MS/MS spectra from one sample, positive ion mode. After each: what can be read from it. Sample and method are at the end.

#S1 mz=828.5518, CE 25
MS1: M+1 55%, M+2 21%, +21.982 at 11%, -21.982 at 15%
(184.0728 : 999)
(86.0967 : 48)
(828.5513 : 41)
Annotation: Likely the lipid PC 40:9 (C48H78NO8P, [M+H]+). Eluted at 406 s.
Annotated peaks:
- 86.0967 C5H12N+
- 184.0728 C5H15NO4P+
- 828.5513 C48H79NO8P+ precursor

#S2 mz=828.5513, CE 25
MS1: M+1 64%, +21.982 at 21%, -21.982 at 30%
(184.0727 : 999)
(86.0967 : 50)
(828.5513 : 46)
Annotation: Likely the lipid PC 40:9 (C48H78NO8P, [M+H]+). Eluted at 400 s.
Annotated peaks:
- 86.0967 C5H12N+
- 184.0727 C5H15NO4P+
- 828.5513 C48H79NO8P+ precursor

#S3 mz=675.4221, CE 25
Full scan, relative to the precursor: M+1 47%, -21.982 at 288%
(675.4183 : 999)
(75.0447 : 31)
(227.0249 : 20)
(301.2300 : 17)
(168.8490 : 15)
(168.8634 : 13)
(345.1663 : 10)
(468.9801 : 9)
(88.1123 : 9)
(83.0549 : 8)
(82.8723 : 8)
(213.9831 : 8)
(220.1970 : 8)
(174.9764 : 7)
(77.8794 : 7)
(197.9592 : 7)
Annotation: Fragments with one fitting formula: 88.1123 C5H14N+, 75.0447 C3H7O2+. Formula: undetermined. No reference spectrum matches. Eluted at 408 s.

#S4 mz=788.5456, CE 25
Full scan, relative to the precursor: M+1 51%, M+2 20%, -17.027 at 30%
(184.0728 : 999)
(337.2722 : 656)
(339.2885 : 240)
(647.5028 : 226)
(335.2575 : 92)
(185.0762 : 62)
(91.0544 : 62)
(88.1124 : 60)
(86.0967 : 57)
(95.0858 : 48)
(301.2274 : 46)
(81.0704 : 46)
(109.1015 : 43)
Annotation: The ion is C42H79NO10P+. A better scan would help confirm this. Eluted at 404 s.
Annotated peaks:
- 81.0704 C6H9+
- 91.0544 C7H7+
- 95.0858 C7H11+
- 109.1015 C8H13+
- 184.0728 C5H15NO4P+
- 335.2575 C21H35O3+
- 339.2885 C21H39O3+
- 647.5028 C36H72O7P+ (C6H7NO3 lost)

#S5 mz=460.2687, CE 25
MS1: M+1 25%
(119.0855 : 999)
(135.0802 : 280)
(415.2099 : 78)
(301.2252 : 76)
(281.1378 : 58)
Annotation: Formula candidates: C26H38NO6+ (72% of fragment height). If C26H38NO6+: fragment formulas: 281.1378 C15H21O5+, 135.0802 C9H11O+, 119.0855 C9H11+. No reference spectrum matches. Eluted at 406 s.

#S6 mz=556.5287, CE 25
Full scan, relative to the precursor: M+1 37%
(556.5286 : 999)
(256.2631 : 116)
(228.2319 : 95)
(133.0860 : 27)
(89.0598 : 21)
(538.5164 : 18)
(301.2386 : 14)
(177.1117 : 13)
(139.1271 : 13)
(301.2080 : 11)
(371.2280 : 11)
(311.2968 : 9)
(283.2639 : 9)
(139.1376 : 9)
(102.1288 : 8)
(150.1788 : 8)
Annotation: Likely the lipid Cer 34:0;O3 (C34H69NO4, [M+H]+). Eluted at 412 s.
Annotated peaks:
- 102.1288 C6H16N+
- 228.2319 C14H30NO+
- 256.2631 C16H34NO+
- 283.2639 C18H35O2+
- 301.2386 C17H33O4+
- 556.5286 C34H70NO4+ precursor

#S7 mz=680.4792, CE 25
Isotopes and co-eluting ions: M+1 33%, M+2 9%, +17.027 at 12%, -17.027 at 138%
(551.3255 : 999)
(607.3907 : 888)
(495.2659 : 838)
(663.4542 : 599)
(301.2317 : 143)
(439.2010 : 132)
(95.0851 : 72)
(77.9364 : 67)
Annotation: The ion is C42H67NO4P+. Likely class: Organic phosphoric acids and derivatives. Eluted at 415 s.
Annotated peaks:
- 95.0851 C7H11+
- 495.2659 C30H40O4P+ (C12H27N lost)
- 607.3907 C38H56O4P+ (C4H11N lost)
- 663.4542 C42H64O4P+ (NH3 lost)

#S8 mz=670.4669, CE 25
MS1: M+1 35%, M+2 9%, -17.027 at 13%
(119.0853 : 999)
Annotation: Best ion formula, uncertain: C40H64NO7+. Eluted at 400 s.
Annotated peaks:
- 119.0853 C9H11+

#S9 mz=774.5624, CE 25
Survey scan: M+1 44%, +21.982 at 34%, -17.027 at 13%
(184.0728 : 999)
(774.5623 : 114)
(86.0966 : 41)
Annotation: Likely the lipid PC 34:2;O (C42H80NO9P, [M+H]+). Eluted at 405 s.
Annotated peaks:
- 86.0966 C5H12N+
- 184.0728 C5H15NO4P+
- 774.5623 C42H81NO9P+ precursor

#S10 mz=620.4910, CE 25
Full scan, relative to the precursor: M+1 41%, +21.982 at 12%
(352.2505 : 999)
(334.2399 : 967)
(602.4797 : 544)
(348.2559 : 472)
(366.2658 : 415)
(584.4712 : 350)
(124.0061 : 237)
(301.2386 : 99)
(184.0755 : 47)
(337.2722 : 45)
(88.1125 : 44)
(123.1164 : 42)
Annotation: Best ion formula, uncertain: C34H70NO6S+. Eluted at 402 s.
Chance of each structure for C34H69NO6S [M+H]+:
- Sulfobacin A, CC(C)CCCCCCCCCCCC(O)CC(=O)NC(CS(=O)(=O)O)C(O)CCCCCCCCCCCC(C)C: 0.30
- CCCCCCCCCCCCCCCC(O)C(=O)NC(CS(=O)(=O)O)C(O)CCCCCCCCCCCCCC: 0.18
- none of these: 0.52
Annotated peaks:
- 88.1125 C5H14N+
- 123.1164 C9H15+
- 124.0061 C2H6NO3S+
- 301.2386 C17H33O4+
- 348.2559 C18H38NO3S+
- 352.2505 C17H38NO4S+
- 584.4712 C34H66NO4S+ (2 H2O lost)
- 602.4797 C34H68NO5S+ (H2O lost)

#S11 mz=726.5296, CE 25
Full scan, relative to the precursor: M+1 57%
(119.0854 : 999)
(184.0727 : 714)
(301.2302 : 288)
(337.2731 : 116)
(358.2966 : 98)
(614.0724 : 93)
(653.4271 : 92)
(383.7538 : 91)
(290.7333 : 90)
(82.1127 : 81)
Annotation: Fragments with one fitting formula: 119.0854 C9H11+. Formula candidates: C37H77NO10P+ (74% of fragment height). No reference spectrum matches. Eluted at 410 s.

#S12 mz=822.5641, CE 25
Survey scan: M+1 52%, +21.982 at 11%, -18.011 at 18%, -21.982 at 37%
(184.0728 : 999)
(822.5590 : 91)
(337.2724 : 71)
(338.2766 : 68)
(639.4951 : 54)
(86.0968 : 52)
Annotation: Likely formula C46H80NO9P ([M+H]+, ion C46H81NO9P+). Eluted at 403 s.
Annotated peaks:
- 86.0968 C5H12N+
- 184.0728 C5H15NO4P+
- 639.4951 C34H72O8P+ (C12H9NO lost)
- 822.5590 C46H81NO9P+ precursor

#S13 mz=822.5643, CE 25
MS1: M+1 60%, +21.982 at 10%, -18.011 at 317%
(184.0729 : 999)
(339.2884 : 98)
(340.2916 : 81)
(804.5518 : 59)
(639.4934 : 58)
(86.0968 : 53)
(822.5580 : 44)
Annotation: Likely the lipid PC 38:6;O (C46H80NO9P, [M+H]+). Eluted at 417 s.
Annotated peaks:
- 86.0968 C5H12N+
- 184.0729 C5H15NO4P+
- 339.2884 C21H39O3+
- 804.5518 C46H79NO8P+ (H2O lost)
- 822.5580 C46H81NO9P+ precursor

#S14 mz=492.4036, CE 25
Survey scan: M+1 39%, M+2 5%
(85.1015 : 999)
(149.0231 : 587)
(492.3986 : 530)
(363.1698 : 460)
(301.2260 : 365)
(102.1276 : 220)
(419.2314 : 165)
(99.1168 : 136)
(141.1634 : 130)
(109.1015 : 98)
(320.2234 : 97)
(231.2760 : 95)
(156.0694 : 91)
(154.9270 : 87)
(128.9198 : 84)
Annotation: Fragments with one fitting formula: 141.1634 C10H21+, 109.1015 C8H13+, 102.1276 C6H16N+, 99.1168 C7H15+, 85.1015 C6H13+. Formula: undetermined. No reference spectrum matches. Eluted at 409 s.

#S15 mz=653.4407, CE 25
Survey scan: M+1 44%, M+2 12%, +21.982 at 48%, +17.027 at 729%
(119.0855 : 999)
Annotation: Best ion formula, uncertain: C40H61O7+. Another ion of the same compound would help confirm this. Eluted at 413 s.
Annotated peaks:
- 119.0855 C9H11+

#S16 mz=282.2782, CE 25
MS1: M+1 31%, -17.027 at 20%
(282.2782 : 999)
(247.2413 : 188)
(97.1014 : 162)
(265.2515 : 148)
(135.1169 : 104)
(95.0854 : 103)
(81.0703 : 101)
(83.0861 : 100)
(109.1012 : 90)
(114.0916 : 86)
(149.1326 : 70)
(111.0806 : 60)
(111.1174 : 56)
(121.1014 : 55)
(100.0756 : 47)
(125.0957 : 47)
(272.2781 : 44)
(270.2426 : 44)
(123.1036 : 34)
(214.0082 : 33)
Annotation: Tentatively the lipid FA 18:1 amide (C18H35NO, [M+H]+). Eluted at 406 s.
Annotated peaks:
- 81.0703 C6H9+
- 83.0861 C6H11+ (C12H25NO lost)
- 95.0854 C7H11+ (C11H25NO lost)
- 97.1014 C7H13+ (C11H23NO lost)
- 100.0756 C5H10NO+ (C13H26 lost)
- 109.1012 C8H13+ (C10H23NO lost)
- 111.0806 C7H11O+ (C11H25N lost)
- 111.1174 C8H15+ (C10H21NO lost)
- 114.0916 C6H12NO+ (C12H24 lost)
- 121.1014 C9H13+ (C9H23NO lost)
- 125.0957 C8H13O+ (C10H23N lost)
- 135.1169 C10H15+ (C8H21NO lost)
- 149.1326 C11H17+ (C7H19NO lost)
- 247.2413 C18H31+ (H2O + NH3 lost)
- 282.2782 C18H36NO+ precursor

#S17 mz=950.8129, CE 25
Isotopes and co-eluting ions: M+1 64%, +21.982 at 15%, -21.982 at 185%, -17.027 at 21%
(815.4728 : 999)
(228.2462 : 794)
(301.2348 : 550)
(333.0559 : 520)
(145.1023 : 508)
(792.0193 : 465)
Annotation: Best ion formula, uncertain: C59H109NNaO6+. Another ion of the same compound would help confirm this. Eluted at 402 s.

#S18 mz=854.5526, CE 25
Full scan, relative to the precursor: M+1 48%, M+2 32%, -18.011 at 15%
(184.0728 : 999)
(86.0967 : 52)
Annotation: Best ion formula, uncertain: C46H81NO11P+. Eluted at 411 s.
Annotated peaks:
- 86.0967 C5H12N+
- 184.0728 C5H15NO4P+

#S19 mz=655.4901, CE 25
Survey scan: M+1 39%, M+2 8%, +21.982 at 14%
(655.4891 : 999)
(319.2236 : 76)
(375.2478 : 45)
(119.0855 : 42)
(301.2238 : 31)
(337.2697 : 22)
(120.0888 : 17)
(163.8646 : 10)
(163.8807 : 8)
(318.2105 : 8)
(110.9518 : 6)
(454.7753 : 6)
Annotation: Best ion formula, uncertain: C39H68NaO6+. Another ion of the same compound would help confirm this. Eluted at 416 s.

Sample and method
Sample origin: Mus musculus
Acquired on: Thermo Q Exactive Plus Orbitrap
Study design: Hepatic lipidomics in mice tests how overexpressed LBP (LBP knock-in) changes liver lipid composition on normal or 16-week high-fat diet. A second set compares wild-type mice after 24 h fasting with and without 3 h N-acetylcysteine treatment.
Sample: material: liver; treatment: 24 h fasting, no NAC; genotype: wild type; method: positive mode, reversed phase C18; chromatography: Reversed phase; ACQUITY UPLC CSH C18 (100 x 2.1mm,1.7um)
Data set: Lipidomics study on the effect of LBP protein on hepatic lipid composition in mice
